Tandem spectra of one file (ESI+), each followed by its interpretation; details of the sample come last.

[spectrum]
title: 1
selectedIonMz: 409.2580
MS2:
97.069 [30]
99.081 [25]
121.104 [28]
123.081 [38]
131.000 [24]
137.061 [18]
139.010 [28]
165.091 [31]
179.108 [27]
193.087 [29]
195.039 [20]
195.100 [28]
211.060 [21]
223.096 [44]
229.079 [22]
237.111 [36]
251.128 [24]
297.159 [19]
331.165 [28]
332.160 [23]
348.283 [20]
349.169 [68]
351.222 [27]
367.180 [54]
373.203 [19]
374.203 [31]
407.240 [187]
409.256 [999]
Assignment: Ion formula probably C21H38NaO6+. Observed at 5.9 min.

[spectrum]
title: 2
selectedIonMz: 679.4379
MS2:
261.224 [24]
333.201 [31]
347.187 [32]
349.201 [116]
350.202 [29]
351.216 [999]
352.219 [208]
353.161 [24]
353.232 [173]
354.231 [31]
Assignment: Tentative formulas, best first: C38H64O8P+ (100% of fragment height). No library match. Observed at 5.6 min.

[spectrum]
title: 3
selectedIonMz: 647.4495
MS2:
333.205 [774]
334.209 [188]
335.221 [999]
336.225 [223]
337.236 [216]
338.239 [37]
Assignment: Ion formula probably C36H64NaO8+. Confidence 0.80. Observed at 6.3 min.
Annotated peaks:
333.205: C18H30NaO4+
335.221: C18H32NaO4+
337.236: C18H34NaO4+

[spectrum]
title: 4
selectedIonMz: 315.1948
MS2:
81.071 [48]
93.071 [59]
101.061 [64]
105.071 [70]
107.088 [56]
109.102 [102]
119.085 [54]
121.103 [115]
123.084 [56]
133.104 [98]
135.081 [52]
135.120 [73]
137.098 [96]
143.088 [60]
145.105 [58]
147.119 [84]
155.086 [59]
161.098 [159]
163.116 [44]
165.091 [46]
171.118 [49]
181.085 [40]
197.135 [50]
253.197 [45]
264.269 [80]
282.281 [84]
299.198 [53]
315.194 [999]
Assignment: C18H28NaO3+; most likely C18H28O3 as [M+Na]+. No structure assigned. Another ion of the same compound would help confirm this. Confidence 0.78. Observed at 6.5 min.
Annotated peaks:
81.071: C6H9+
93.071: C7H9+
101.061: C5H9O2+
105.071: C8H9+
107.088: C8H11+
109.102: C8H13+
121.103: C9H13+
135.081: C9H11O+
135.120: C10H15+
137.098: C9H13O+
143.088: C11H11+
147.119: C11H15+
161.098: C11H13O+
171.118: C13H15+
181.085: C8H14NaO3+
197.135: C15H17+
315.194: C18H28NaO3+ precursor

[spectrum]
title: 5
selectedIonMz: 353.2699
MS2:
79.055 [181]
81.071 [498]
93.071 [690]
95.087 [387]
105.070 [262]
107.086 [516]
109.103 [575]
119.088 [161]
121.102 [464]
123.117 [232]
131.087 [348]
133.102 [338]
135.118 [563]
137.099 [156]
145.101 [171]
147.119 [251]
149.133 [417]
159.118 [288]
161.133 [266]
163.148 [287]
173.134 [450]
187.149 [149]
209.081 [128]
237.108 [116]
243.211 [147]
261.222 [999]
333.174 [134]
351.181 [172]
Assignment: A weak lead: MG 18:3, C21H36O4, [M+H]+. Confidence 0.56. Observed at 6.7 min.
Annotated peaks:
79.055: C6H7+
81.071: C6H9+
93.071: C7H9+
95.087: C7H11+
105.070: C8H9+
107.086: C8H11+
109.103: C8H13+
119.088: C9H11+
121.102: C9H13+
123.117: C9H15+
131.087: C10H11+
133.102: C10H13+
135.118: C10H15+
137.099: C9H13O+
147.119: C11H15+
149.133: C11H17+
159.118: C12H15+
161.133: C12H17+
173.134: C13H17+
187.149: C14H19+
261.222: C18H29O+

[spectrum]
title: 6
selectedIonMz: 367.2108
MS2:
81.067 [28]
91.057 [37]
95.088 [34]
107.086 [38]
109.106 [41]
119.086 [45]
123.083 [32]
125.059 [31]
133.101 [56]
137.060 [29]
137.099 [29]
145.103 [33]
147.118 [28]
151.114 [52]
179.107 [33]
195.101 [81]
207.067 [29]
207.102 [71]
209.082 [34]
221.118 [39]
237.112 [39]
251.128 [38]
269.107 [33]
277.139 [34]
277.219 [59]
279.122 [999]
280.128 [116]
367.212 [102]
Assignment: Ion formula probably C18H32NaO6+. The call may need more than this one scan. Confidence 0.67. Observed at 5.8 min.
Annotated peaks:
119.086: C9H11+
151.114: C10H15O+
195.101: C9H16NaO3+
207.102: C10H16NaO3+
279.122: C13H20NaO5+
367.212: C18H32NaO6+ precursor

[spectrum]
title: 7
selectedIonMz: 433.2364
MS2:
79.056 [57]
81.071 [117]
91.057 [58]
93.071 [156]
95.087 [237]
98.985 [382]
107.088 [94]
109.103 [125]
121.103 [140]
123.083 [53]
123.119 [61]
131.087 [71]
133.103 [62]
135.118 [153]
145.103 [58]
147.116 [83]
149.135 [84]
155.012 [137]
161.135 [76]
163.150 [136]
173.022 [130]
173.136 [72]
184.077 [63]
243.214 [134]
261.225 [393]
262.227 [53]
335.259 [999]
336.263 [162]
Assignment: C21H38O7P+; most likely C21H37O7P as [M+H]+. No structure assigned. Confidence 0.89. Observed at 6.7 min.
Annotated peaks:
79.056: C6H7+
81.071: C6H9+
93.071: C7H9+
95.087: C7H11+
98.985: H4O4P+
109.103: C8H13+
121.103: C9H13+
123.083: C8H11O+
123.119: C9H15+
131.087: C10H11+
133.103: C10H13+
135.118: C10H15+
145.103: C11H13+
149.135: C11H17+
155.012: C3H8O5P+
161.135: C12H17+
163.150: C12H19+
173.022: C3H10O6P+
243.214: C18H27+
261.225: C18H29O+
335.259: C21H35O3+

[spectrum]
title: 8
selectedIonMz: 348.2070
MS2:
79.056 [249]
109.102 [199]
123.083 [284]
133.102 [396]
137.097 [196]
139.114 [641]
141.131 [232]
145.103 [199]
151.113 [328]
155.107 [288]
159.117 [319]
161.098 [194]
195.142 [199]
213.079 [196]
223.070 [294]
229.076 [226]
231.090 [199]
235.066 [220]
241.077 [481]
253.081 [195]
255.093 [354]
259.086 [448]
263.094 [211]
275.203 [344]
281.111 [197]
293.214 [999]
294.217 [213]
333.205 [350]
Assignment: Low-mass fragments fit 145.103 C11H13+, 139.114 C9H15O+, 123.083 C8H11O+, 109.102 C8H13+, 79.056 C6H7+. No confident formula. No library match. Observed at 5.6 min.

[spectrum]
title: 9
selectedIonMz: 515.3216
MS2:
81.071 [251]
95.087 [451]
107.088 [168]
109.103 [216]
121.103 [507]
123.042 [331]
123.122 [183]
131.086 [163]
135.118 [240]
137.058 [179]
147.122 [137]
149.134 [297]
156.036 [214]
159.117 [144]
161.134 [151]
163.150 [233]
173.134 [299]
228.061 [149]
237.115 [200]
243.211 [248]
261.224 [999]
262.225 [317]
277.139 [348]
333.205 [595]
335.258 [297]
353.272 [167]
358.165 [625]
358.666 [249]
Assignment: Precursor loses C6H10O5 to 353.272, C6H12O6 to 335.258. Low-mass fragments fit 163.150 C12H19+, 149.134 C11H17+, 135.118 C10H15+, 121.103 C9H13+, 109.103 C8H13+, 107.088 C8H11+, 95.087 C7H11+, 81.071 C6H9+. No confident formula. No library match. Observed at 6.3 min.

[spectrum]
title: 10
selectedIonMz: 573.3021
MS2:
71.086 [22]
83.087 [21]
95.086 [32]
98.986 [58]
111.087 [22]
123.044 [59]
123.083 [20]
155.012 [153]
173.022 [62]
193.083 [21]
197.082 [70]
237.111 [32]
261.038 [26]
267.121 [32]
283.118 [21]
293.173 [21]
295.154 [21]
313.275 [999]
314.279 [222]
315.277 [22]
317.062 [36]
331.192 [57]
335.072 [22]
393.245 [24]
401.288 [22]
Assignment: Likely the lipid LPI 16:0 (C25H49O12P, [M+H]+). Confidence 0.70. Observed at 6.8 min.
Annotated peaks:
98.986: H4O4P+
155.012: C3H8O5P+
173.022: C3H10O6P+
197.082: C10H13O4+
313.275: C19H37O3+
331.192: C13H32O7P+

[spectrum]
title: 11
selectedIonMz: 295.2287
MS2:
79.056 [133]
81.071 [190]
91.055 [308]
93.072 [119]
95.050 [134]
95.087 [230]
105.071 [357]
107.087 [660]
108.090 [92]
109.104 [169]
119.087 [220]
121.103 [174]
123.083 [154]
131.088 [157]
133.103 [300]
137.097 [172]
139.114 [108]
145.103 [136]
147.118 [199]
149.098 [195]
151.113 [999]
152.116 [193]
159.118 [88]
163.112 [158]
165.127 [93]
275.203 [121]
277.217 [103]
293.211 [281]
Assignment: A weak lead: FA 18:3;O, C18H30O3, [M+H]+. Confidence 0.67. Observed at 5.8 min.
Annotated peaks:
79.056: C6H7+
81.071: C6H9+
91.055: C7H7+
93.072: C7H9+
95.050: C6H7O+
95.087: C7H11+
105.071: C8H9+
107.087: C8H11+
119.087: C9H11+
121.103: C9H13+
131.088: C10H11+
133.103: C10H13+
137.097: C9H13O+
139.114: C9H15O+
145.103: C11H13+
147.118: C11H15+
149.098: C10H13O+
151.113: C10H15O+
159.118: C12H15+
163.112: C11H15O+

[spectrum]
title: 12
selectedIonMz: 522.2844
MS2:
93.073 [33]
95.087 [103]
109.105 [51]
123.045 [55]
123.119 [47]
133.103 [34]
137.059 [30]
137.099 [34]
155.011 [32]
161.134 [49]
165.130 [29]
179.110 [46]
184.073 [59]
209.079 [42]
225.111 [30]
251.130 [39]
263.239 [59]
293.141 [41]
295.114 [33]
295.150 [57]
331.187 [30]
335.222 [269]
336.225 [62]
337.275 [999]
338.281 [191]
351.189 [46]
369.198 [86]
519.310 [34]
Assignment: Ion formula probably C24H45NO9P+. Likely class: Glycerophospholipids. Confidence 0.56. Observed at 6.6 min.
Annotated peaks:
95.087: C7H11+
123.045: C7H7O2+
123.119: C9H15+
161.134: C12H17+
179.110: C11H15O2+
263.239: C18H31O+
335.222: C20H31O4+
337.275: C21H37O3+

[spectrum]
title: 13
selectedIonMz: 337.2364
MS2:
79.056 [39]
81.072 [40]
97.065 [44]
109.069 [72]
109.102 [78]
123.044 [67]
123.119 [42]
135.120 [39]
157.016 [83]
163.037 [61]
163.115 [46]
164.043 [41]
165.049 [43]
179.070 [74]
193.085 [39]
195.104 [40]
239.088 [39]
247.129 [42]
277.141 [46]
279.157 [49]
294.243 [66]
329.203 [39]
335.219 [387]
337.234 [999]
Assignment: Low-mass fragments fit 123.119 C9H15+, 81.072 C6H9+, 79.056 C6H7+. No confident formula. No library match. Observed at 6.4 min.

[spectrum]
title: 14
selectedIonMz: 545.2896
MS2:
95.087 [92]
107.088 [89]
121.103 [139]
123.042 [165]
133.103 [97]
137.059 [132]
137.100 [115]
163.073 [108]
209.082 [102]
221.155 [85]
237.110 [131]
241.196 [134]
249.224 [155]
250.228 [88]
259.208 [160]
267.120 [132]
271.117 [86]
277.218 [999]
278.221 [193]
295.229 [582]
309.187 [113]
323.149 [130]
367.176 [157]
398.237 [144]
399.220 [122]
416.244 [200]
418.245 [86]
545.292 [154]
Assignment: Low-mass fragments fit 133.103 C10H13+, 121.103 C9H13+, 95.087 C7H11+. No confident formula. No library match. Observed at 5.6 min.

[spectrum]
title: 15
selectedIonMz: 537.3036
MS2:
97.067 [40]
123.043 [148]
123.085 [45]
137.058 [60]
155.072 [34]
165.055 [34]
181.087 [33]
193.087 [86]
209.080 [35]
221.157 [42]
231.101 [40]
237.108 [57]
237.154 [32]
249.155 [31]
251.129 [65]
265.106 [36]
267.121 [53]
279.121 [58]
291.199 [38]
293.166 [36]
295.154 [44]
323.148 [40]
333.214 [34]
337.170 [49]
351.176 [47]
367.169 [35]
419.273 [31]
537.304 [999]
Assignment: Low-mass fragments fit 97.067 C6H9O+. No confident formula. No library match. Observed at 6.8 min.

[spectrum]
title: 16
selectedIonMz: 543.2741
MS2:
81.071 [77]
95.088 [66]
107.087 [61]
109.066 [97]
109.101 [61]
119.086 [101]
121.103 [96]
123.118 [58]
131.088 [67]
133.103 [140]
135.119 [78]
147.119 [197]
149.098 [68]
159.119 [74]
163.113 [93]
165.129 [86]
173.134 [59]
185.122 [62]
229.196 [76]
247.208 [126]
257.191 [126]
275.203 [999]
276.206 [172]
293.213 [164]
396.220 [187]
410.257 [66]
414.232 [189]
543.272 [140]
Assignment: Precursor loses C5H7NO3 to 414.232. Low-mass fragments fit 159.119 C12H15+, 147.119 C11H15+, 135.119 C10H15+, 133.103 C10H13+, 131.088 C10H11+, 123.118 C9H15+, 121.103 C9H13+, 107.087 C8H11+, 95.088 C7H11+, 81.071 C6H9+. No confident formula. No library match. Observed at 5.4 min.

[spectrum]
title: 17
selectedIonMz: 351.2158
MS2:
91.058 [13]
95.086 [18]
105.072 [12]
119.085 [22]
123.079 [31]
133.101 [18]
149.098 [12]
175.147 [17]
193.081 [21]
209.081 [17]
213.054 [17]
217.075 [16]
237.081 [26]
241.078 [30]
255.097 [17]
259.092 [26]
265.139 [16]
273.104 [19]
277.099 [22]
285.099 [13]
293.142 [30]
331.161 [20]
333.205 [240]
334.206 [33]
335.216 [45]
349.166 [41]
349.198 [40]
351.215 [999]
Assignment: The ion is C18H32NaO5+. Another ion of the same compound would help confirm this. Observed at 5.6 min.

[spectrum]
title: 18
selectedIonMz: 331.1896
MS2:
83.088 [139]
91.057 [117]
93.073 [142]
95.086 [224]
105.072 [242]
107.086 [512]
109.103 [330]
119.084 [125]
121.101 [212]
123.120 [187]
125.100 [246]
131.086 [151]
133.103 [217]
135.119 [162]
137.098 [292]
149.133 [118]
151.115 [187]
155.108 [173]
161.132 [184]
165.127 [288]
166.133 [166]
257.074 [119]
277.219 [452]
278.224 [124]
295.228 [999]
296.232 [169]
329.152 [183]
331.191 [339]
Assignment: Low-mass fragments fit 135.119 C10H15+, 133.103 C10H13+, 109.103 C8H13+, 105.072 C8H9+, 95.086 C7H11+. No confident formula. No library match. Observed at 6.3 min.

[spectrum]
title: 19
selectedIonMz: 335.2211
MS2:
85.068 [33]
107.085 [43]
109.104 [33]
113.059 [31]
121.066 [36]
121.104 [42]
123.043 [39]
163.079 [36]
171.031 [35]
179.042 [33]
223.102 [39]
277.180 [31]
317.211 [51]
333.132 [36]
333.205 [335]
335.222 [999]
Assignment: Ion formula probably C18H32NaO4+. Observed at 6.3 min.

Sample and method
Sample origin: Zea mays
MS platform: maXis
Preparation in this study: Foodomics extraction protocol for silage samples; LC-MS on a maXis QTOF instrument.
This injection: treatment: before ensiling; material: corn silage
Data set: Corn silage samples 2017-2018
Keywords: silage, fermented
Accession: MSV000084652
